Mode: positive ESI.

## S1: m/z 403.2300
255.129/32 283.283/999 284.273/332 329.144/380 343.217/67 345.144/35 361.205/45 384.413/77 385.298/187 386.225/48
Ion formula probably C20H35O8+. This scan alone may not settle the call. RT = 2027 s

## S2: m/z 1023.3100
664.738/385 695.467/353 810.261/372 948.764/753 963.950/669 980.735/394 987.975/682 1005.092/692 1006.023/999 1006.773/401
Ion formula probably C45H55N2O25+. This ion alone may not settle the call. RT = 1480 s

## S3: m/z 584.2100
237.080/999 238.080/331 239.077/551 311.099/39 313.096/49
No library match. Tentative formulas, best first: C28H35NNaO11+ (score 0.46, explains 100%). RT = 869 s

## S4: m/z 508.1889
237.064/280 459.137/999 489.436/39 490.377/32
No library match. Tentative formulas, best first: C28H31NO6P+ (score 0.08, explains 70%). RT = 735 s

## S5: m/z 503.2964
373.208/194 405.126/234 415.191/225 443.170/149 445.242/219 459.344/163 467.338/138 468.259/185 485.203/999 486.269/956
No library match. No formula scored well. Precursor loses NH3 to 486.269, H2O + NH3 to 468.259. RT = 70 s

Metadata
Acquired on: LTQ Velos ETD
Preparation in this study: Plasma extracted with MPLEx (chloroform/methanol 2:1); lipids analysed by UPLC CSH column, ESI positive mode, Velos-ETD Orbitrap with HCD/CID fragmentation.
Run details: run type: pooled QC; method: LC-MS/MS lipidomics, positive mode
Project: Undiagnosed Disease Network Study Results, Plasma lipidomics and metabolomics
